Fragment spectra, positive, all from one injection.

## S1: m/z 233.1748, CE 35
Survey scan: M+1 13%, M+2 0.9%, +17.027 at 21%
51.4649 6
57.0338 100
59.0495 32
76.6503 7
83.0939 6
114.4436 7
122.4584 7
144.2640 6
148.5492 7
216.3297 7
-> Composition C12H25O4+; not identified further. (p = 0.97). Elutes at 1291 s.
Peak formulas, by exact mass: 57.0338 = C3H5O+; 59.0495 = C3H7O+
Possible structures (probability): CC=COC(C)COCC(C)OCC(C)O as [M+H]+ (in silico): 0.07; Tetrapropylene glycol, CC(O)COC(C)COC(C)COC(C)CO as [M+H-H2O]+: 0.04; CC=COCC(C)OCC(C)OCC(C)O as [M+H]+: 0.04; none of these: 0.85

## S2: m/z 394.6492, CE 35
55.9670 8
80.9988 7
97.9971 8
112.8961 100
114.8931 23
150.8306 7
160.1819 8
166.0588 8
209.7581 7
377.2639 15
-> Reads as inorganic or metal-containing ion. A better scan would help confirm this. (p = 0.78). Elutes at 1282 s.

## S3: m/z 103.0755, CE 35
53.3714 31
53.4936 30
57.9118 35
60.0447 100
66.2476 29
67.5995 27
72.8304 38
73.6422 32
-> Composition C5H11O2+; not identified further. A better scan would help confirm this. Some main peaks are unassigned, so the spectrum may be mixed. Elutes at 1284 s.

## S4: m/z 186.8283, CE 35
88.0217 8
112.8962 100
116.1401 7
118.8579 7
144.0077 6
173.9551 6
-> Reads as inorganic or metal-containing ion. (p = 0.65). Elutes at 1293 s.

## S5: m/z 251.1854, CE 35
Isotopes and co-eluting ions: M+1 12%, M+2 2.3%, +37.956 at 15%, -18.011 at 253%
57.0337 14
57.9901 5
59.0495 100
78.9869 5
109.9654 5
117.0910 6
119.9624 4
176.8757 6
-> Tentatively Tetrapropylene glycol, CC(O)COC(C)COC(C)COC(C)CO (C12H26O5, [M+H]+). Likely class: Organooxygen compounds. (p = 0.53). Elutes at 1291 s.
Peak formulas, by exact mass: 57.0337 = C3H5O+; 59.0495 = C3H7O+; 117.0910 = C6H13O2+
Possible structures for C12H26O5 [M+H]+ (probability): Tetrapropylene glycol, CC(O)COC(C)COC(C)COC(C)CO: 0.53; CC(O)COC(C)COCC(C)OCC(C)O: 0.06; 1-[2-[2-(2-hydroxypropoxy)propoxy]propoxy]propan-2-ol, CC(O)COCC(C)OCC(C)OCC(C)O: 0.05; CC(O)COCC(C)OC(C)COCC(C)O: 0.05; 3-[3-[3-(3-hydroxypropoxy)propoxy]propoxy]propan-1-ol, OCCCOCCCOCCCOCCCO: 0.05; none of these: 0.26

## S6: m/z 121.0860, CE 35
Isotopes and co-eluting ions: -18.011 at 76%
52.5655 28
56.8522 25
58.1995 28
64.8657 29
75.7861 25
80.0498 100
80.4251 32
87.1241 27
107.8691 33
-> Tentative composition C5H13O3+. Some main peaks are unassigned, so the spectrum may be mixed. Elutes at 1295 s.

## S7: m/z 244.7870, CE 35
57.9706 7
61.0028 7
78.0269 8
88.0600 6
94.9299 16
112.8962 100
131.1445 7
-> Reads as inorganic or metal-containing ion. A better scan would help confirm this. (p = 0.78). Elutes at 1295 s.

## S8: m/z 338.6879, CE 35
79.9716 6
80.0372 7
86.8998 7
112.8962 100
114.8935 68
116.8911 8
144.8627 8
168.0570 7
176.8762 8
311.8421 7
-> Reads as inorganic or metal-containing ion. A better scan would help confirm this. (p = 0.78). Elutes at 1282 s.

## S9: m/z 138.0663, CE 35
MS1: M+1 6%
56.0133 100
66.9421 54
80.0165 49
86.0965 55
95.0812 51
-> Composition C6H8N3O+; not identified further. Some main peaks are unassigned, so the spectrum may be mixed. Elutes at 1287 s.

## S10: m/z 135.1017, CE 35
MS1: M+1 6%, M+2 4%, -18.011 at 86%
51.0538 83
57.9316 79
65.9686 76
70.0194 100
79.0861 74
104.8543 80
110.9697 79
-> Likely formula C6H14O3 ([M+H]+, ion C6H15O3+). Some main peaks are unassigned, so the spectrum may be mixed. Elutes at 1287 s.

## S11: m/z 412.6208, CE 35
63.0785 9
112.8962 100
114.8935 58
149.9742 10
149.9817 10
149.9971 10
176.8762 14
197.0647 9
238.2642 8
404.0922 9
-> Reads as inorganic or metal-containing ion. A better scan would help confirm this. (p = 0.78). Elutes at 1283 s.

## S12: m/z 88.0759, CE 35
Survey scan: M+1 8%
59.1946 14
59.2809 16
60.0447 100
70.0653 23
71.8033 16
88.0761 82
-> Likely formula C4H9NO ([M+H]+, ion C4H10NO+). (p = 0.97). Elutes at 1279 s.
Peak formulas, by exact mass: 60.0447 = C2H6NO+ (loss of C2H4); 70.0653 = C4H8N+ (loss of H2O); 88.0761 = C4H10NO+ precursor
Possible structures for C4H9NO [M+H]+ (probability): N-ethylacetamide, CCNC(C)=O: 0.41; none of these: 0.59

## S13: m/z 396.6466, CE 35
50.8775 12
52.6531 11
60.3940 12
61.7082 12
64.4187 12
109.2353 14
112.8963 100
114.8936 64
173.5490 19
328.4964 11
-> Reads as inorganic or metal-containing ion. A better scan would help confirm this. (p = 0.78). Elutes at 1290 s.

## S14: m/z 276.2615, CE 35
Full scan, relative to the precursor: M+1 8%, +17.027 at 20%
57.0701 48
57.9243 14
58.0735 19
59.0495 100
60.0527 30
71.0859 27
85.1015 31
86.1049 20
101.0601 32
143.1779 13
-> Likely formula C16H34O3 ([M+H]+, ion C16H35O3+). The selected precursor is its M+1 isotope peak. (p = 0.92). Elutes at 1291 s.

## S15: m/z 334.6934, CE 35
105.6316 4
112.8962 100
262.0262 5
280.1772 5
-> Reads as inorganic or metal-containing ion. A better scan would help confirm this. (p = 0.78). Elutes at 1289 s.

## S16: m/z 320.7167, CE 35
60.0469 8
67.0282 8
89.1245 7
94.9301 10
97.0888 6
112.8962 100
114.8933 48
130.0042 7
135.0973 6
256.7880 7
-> Reads as inorganic or metal-containing ion. A better scan would help confirm this. (p = 0.78). Elutes at 1294 s.

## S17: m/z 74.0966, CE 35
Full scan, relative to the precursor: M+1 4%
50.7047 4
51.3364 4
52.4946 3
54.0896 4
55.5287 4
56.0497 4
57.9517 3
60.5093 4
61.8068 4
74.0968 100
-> Tentative composition C4H12N+. A better scan would help confirm this. Elutes at 1280 s.

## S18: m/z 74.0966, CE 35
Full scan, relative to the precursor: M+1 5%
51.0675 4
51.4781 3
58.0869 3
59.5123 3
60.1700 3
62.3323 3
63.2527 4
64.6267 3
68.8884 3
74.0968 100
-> Tentative composition C4H12N+. Elutes at 1286 s.

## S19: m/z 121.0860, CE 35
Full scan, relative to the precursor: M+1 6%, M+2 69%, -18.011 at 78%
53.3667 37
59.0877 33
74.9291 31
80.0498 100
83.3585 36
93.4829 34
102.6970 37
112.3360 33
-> Likely formula C5H12O3 ([M+H]+, ion C5H13O3+). Some main peaks are unassigned, so the spectrum may be mixed. Elutes at 1284 s.

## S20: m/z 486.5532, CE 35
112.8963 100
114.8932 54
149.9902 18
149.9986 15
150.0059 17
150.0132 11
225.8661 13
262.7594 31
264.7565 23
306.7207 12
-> Reads as inorganic or metal-containing ion. (p = 0.80). Elutes at 1279 s.

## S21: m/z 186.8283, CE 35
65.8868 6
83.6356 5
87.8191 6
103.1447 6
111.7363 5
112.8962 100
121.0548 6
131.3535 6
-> Reads as inorganic or metal-containing ion. A better scan would help confirm this. (p = 0.78). Elutes at 1278 s.

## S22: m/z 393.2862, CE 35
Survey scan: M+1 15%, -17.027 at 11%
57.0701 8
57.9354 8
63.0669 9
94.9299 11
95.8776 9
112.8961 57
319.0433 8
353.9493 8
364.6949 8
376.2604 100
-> Tentative composition C21H37N4O3+. A better scan would help confirm this. (p = 0.81). Elutes at 1279 s.
Peak formulas, by exact mass: 57.0701 = C4H9+; 376.2604 = C21H34N3O3+ (loss of NH3)

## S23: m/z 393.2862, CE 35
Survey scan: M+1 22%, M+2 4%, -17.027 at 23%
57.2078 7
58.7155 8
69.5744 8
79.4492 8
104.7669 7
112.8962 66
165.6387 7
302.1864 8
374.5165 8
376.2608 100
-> Tentative composition C21H37N4O3+. A better scan would help confirm this. (p = 0.81). Elutes at 1289 s.
Peak formulas, by exact mass: 376.2608 = C21H34N3O3+ (loss of NH3)

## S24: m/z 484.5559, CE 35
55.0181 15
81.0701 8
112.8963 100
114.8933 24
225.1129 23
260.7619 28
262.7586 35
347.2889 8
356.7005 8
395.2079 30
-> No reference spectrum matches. No confident formula. The spectrum may be mixed. Elutes at 1295 s.

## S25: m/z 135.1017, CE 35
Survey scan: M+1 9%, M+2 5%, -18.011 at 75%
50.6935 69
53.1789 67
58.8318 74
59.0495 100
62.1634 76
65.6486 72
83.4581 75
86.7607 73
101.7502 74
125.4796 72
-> Composition C6H15O3+; not identified further. A better scan would help confirm this. Some main peaks are unassigned, so the spectrum may be mixed. Elutes at 1292 s.

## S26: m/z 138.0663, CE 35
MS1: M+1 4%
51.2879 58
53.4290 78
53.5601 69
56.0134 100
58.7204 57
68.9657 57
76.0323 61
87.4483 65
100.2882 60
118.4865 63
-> Composition C6H8N3O+; not identified further. Some main peaks are unassigned, so the spectrum may be mixed. Elutes at 1282 s.

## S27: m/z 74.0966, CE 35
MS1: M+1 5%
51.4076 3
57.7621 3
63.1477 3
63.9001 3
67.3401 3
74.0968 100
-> Tentative composition C4H12N+. A better scan would help confirm this. Elutes at 1291 s.

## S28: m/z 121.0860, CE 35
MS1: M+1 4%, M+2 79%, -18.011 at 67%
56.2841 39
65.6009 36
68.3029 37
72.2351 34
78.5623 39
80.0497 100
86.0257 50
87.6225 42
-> Tentative composition C5H13O3+. A better scan would help confirm this. Some main peaks are unassigned, so the spectrum may be mixed. Elutes at 1289 s.

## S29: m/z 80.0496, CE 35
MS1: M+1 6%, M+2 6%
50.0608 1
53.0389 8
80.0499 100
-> Composition C5H6N+; not identified further. A better scan would help confirm this. (p = 0.98). Elutes at 1280 s.
Peak formulas, by exact mass: 53.0389 = C4H5+ (loss of HCN); 80.0499 = C5H6N+ precursor

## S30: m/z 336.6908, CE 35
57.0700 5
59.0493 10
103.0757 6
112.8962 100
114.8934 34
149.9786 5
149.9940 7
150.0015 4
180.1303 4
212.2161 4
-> Reads as inorganic or metal-containing ion. (p = 0.80). Elutes at 1292 s.

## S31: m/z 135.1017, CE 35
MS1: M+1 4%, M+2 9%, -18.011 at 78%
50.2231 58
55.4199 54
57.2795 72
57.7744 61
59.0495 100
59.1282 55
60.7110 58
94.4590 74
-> Composition C6H15O3+; not identified further. A better scan would help confirm this. Some main peaks are unassigned, so the spectrum may be mixed. Elutes at 1282 s.

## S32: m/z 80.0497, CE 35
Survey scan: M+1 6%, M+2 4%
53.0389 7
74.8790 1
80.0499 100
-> Composition C5H6N+; not identified further. A better scan would help confirm this. (p = 0.98). Elutes at 1291 s.
Peak formulas, by exact mass: 53.0389 = C4H5+ (loss of HCN); 80.0499 = C5H6N+ precursor

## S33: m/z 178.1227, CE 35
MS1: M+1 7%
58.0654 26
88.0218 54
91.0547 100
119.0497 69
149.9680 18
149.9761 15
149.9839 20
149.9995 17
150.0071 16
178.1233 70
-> Composition C11H16NO+; not identified further. A better scan would help confirm this. Elutes at 1293 s.

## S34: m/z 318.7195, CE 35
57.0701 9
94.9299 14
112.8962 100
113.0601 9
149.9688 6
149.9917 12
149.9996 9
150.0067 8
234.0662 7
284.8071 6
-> Reads as inorganic or metal-containing ion. (p = 0.80) The spectrum may be mixed. Elutes at 1290 s.

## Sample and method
Species: Vibrio cholerae
Mass spectrometer: Thermo Fusion Orbitrap
Run details: material: bacterial cells; method: hilic pos; strain: N16961 background
Data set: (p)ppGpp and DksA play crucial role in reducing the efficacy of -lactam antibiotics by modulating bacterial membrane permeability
